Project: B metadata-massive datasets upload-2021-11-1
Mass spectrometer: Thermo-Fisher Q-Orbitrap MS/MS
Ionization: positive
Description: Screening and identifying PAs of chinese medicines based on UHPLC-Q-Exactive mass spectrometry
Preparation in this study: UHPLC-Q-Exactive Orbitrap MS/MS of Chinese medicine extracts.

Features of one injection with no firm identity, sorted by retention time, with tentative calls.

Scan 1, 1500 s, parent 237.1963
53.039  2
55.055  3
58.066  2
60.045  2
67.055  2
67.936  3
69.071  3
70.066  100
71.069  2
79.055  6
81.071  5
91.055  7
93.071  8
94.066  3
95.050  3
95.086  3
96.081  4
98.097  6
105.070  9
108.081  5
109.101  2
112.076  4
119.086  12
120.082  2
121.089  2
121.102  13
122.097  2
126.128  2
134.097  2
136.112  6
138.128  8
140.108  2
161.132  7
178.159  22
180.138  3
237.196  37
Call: Ion C14H25N2O+, likely [M+H]+ of C14H24N2O; structure open. Confidence 0.76.
Assigned peaks: 70.066 C4H8N+ (C10H17NO lost); 79.055 C6H7+ (C8H18N2O lost); 81.071 C6H9+ (C8H16N2O lost); 91.055 C7H7+ (C7H18N2O lost); 93.071 C7H9+ (C7H16N2O lost); 98.097 C6H12N+ (C8H13NO lost); 105.070 C8H9+ (C6H16N2O lost); 108.081 C7H10N+ (C7H15NO lost); 119.086 C9H11+ (C5H14N2O lost); 121.102 C9H13+ (C5H12N2O lost); 136.112 C9H14N+ (C5H11NO lost); 138.128 C9H16N+ (C5H9NO lost); 161.132 C12H17+ (C2H8N2O lost); 178.159 C12H20N+ (C2H5NO lost); 237.196 precursor

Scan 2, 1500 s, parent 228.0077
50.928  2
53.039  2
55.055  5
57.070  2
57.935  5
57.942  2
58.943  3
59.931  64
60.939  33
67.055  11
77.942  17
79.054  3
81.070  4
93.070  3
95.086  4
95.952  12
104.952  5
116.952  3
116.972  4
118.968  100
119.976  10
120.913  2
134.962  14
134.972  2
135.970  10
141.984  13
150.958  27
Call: Reads as inorganic or metal-containing ion. Confidence 0.80.

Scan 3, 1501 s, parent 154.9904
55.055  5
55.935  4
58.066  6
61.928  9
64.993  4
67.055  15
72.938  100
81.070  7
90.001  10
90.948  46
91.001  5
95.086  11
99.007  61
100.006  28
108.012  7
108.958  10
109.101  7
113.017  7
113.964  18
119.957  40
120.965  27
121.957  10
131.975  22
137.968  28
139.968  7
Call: Reads as inorganic or metal-containing ion. Confidence 0.80.

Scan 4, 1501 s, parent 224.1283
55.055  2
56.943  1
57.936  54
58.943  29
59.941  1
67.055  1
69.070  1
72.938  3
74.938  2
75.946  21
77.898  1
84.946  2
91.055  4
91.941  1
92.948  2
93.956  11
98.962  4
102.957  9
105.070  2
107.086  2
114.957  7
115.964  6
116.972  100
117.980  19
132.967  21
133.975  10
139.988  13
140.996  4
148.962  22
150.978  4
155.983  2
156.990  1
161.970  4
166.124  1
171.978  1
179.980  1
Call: The ion is C12H18NO3+. A better scan would help confirm this. Much of the strong signal is not assigned to this ion.

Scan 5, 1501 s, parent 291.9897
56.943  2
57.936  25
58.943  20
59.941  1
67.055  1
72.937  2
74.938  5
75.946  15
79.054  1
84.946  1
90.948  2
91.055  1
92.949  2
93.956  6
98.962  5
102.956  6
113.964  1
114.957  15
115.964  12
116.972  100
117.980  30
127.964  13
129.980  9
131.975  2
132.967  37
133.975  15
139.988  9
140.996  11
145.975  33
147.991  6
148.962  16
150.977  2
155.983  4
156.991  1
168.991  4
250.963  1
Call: Reads as inorganic or metal-containing ion. Confidence 0.80.

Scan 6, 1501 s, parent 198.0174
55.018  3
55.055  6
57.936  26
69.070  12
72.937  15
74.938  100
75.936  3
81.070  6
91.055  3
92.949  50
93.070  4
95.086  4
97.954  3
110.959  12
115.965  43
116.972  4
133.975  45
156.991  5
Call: Reads as inorganic or metal-containing ion. Confidence 0.80.

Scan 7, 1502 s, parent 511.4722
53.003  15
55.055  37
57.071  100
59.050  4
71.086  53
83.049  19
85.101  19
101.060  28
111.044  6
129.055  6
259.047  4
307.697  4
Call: Best ion formula, uncertain: C32H63O4+. Likely class: Fatty Acyls. Confidence 0.75.
Assigned peaks: 53.003 C3HO+; 55.055 C4H7+; 57.071 C4H9+; 71.086 C5H11+; 83.049 C5H7O+; 85.101 C6H13+; 101.060 C5H9O2+; 111.044 C6H7O2+; 129.055 C6H9O3+

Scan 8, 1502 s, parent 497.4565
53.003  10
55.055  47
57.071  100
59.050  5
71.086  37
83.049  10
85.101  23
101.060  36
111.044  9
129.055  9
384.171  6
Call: Best ion formula, uncertain: C31H61O4+. Confidence 0.81.
Assigned peaks: 53.003 C3HO+; 55.055 C4H7+; 57.071 C4H9+; 59.050 C3H7O+; 71.086 C5H11+; 83.049 C5H7O+; 85.101 C6H13+; 101.060 C5H9O2+; 111.044 C6H7O2+; 129.055 C6H9O3+

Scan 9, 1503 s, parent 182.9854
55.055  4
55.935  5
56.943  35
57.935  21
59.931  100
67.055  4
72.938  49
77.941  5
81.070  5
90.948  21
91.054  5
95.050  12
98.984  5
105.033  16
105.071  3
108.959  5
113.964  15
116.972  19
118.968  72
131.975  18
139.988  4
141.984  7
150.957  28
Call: Reads as inorganic or metal-containing ion. Confidence 0.80.

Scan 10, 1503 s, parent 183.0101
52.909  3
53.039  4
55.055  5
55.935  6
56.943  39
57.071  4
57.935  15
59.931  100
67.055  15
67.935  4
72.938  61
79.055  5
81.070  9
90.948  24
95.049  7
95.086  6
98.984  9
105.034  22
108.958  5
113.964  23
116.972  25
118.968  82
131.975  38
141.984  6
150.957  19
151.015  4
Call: Reads as inorganic or metal-containing ion. Confidence 0.80.

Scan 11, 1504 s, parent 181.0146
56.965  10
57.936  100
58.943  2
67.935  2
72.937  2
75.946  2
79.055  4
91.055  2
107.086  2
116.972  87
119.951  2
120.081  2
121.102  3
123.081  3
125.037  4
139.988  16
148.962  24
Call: Reads as inorganic or metal-containing ion. Confidence 0.80.

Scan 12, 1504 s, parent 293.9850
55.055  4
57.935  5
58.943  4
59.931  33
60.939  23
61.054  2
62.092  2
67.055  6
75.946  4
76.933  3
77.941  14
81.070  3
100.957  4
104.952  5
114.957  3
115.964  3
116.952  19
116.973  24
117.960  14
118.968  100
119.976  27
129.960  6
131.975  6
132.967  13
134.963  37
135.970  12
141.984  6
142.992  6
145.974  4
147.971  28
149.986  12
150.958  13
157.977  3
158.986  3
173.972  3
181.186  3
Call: Reads as inorganic or metal-containing ion. Confidence 0.80.

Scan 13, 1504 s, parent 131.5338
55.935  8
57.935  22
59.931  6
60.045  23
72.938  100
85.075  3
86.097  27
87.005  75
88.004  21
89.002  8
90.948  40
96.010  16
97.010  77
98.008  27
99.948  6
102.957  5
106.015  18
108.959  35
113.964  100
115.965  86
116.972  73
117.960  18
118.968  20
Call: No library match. No formula scored well.

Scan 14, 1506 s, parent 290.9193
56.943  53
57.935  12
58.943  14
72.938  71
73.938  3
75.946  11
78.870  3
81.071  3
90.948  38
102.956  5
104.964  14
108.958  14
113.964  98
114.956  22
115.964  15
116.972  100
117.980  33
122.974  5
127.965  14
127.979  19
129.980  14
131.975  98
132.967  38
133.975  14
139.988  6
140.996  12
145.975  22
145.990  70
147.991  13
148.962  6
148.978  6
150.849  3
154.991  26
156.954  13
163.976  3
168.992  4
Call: Reads as inorganic or metal-containing ion. Confidence 0.80.

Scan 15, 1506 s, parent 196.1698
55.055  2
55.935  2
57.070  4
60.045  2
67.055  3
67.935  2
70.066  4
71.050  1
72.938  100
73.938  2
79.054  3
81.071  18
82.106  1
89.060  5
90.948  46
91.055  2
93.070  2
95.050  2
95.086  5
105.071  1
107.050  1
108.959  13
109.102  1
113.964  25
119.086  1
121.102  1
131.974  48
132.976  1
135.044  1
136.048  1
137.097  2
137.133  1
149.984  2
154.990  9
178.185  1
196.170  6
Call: Best ion formula, uncertain: C12H22NO+. This spectrum alone may not be enough to confirm it. Much of the strong signal is not assigned to this ion.

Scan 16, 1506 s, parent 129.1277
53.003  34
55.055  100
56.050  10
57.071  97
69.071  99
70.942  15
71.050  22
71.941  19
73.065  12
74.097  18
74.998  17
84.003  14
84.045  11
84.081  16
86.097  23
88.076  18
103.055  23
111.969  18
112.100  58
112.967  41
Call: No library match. No formula scored well. Losses from the precursor: C4H8 to 73.065. By mass alone: 86.097 C5H12N+, 84.081 C5H10N+, 74.097 C4H12N+, 73.065 C4H9O+, 71.050 C4H7O+, 56.050 C3H6N+.
